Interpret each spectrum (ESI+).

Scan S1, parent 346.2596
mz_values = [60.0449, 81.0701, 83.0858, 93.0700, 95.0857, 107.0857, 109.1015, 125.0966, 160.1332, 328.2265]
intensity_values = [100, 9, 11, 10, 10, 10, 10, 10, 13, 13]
By mass alone: 160.1332 C8H18NO2+, 109.1015 C8H13+, 107.0857 C8H11+, 95.0857 C7H11+, 93.0700 C7H9+, 83.0858 C6H11+, 81.0701 C6H9+, 60.0449 C2H6NO+. Formula candidates: C18H36NO5+, score 0.49. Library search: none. Retention time: 230 s.

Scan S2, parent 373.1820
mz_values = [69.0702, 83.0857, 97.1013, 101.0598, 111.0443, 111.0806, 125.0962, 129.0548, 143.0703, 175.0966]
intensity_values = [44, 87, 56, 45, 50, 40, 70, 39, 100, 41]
By mass alone: 143.0703 C7H11O3+, 129.0548 C6H9O3+, 111.0806 C7H11O+, 111.0443 C6H7O2+, 101.0598 C5H9O2+, 97.1013 C7H13+, 83.0857 C6H11+, 69.0702 C5H9+. Formula: undetermined. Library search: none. Retention time: 231 s.

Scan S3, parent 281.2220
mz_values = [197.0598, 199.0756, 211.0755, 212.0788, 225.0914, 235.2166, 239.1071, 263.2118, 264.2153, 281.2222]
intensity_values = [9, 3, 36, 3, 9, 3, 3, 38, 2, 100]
Ion formula C16H29N2O2+; adduct and structure open. This scan alone may not settle the call. Retention time: 231 s.

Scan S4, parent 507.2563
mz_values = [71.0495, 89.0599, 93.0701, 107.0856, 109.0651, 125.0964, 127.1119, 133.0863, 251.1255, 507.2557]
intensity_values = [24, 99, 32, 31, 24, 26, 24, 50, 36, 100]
ion = ["C4H7O+", "C4H9O2+", "C7H9+", "C8H11+", "C7H9O+", "", "C8H15O+", "C6H13O3+", "C12H20NaO4+", "precursor"]
Ion C25H40NaO9+, likely [M+Na]+ of C25H40O9; structure open. Retention time: 232 s.

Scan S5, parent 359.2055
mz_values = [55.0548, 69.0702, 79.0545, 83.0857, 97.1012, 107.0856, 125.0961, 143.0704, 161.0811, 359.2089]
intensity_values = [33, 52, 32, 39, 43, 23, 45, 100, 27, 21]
ion = ["C4H7+", "C5H9+", "C6H7+", "C6H11+", "C7H13+", "C8H11+", "", "C7H11O3+", "C7H13O4+", "precursor"]
Best ion formula, uncertain: C18H31O7+. This scan alone may not settle the call. Retention time: 233 s.

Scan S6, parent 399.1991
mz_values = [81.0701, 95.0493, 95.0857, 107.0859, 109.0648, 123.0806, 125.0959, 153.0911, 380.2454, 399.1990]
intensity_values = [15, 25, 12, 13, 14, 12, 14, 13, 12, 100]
By mass alone: 109.0648 C7H9O+, 107.0859 C8H11+, 95.0857 C7H11+, 95.0493 C6H7O+, 81.0701 C6H9+. Formula: undetermined. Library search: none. Retention time: 233 s.

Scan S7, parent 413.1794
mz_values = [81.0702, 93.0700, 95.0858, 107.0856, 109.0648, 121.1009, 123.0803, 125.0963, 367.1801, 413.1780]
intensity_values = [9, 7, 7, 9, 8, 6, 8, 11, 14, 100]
ion = ["C6H9+", "C7H9+", "C7H11+", "C8H11+", "C7H9O+", "C9H13+", "", "", "", "precursor"]
Best ion formula, uncertain: C18H30NaO9+. This scan alone may not settle the call. Retention time: 235 s.

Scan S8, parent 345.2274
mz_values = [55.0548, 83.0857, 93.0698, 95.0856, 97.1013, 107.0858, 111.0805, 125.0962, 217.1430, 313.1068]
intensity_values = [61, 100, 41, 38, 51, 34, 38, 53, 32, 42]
ion = ["C4H7+", "C6H11+", "C7H9+", "C7H11+", "C7H13+", "C8H11+", "C7H11O+", "", "C11H21O4+", ""]
Best ion formula, uncertain: C18H33O6+. Retention time: 235 s.

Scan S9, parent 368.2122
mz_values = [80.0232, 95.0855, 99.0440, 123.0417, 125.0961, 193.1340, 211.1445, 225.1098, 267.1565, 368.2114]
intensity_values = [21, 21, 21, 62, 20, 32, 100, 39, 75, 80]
By mass alone: 99.0440 C5H7O2+, 95.0855 C7H11+. Formula: undetermined. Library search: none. Retention time: 236 s.

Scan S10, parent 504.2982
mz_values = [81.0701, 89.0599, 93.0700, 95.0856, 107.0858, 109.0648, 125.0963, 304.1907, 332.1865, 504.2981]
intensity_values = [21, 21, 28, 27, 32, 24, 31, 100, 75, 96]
By mass alone: 109.0648 C7H9O+, 107.0858 C8H11+, 95.0856 C7H11+, 93.0700 C7H9+, 89.0599 C4H9O2+, 81.0701 C6H9+. Commonly read as 89.0599 (polyethylene glycol unit), though other structures fit. Formula: undetermined. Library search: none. Retention time: 236 s.

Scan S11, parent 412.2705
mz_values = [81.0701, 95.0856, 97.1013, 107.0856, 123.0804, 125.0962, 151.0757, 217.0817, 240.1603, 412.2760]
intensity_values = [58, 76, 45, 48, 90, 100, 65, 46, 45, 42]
Formula candidates: C22H38NO6+, score 0.69. If right, neutral C22H37NO6, [M+H]+. Under C22H38NO6+: peaks explained: 240.1603 C13H22NO3+, 151.0757 C9H11O2+, 107.0856 C8H11+, 97.1013 C7H13+, 95.0856 C7H11+, 81.0701 C6H9+. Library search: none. Retention time: 237 s.

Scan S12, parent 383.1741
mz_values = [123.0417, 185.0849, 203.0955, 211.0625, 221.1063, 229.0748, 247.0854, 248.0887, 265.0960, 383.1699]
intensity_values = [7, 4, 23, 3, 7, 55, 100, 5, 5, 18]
Formula: undetermined. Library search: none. Retention time: 237 s.

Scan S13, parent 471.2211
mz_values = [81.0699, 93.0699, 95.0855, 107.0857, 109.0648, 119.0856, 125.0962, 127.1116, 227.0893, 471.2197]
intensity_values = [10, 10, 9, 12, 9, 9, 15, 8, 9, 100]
By mass alone: 127.1116 C8H15O+, 119.0856 C9H11+, 109.0648 C7H9O+, 107.0857 C8H11+, 95.0855 C7H11+, 93.0699 C7H9+, 81.0699 C6H9+. Formula: undetermined. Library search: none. Retention time: 237 s.

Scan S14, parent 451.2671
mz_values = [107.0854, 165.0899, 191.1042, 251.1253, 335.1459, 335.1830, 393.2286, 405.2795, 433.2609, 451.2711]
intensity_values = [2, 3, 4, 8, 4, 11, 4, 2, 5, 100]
By mass alone: 107.0854 C8H11+. Formula: undetermined. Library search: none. Retention time: 238 s.

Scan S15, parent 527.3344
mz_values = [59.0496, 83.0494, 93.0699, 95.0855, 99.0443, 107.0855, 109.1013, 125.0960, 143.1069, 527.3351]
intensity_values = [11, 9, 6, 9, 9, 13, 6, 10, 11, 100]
ion = ["C3H7O+", "C5H7O+", "C7H9+", "C7H11+", "C5H7O2+", "C8H11+", "C8H13+", "", "C8H15O2+", "precursor"]
Best ion formula, uncertain: C30H48NaO6+. This scan alone may not settle the call. Retention time: 238 s.

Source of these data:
Instrument: Q Exactive
Sample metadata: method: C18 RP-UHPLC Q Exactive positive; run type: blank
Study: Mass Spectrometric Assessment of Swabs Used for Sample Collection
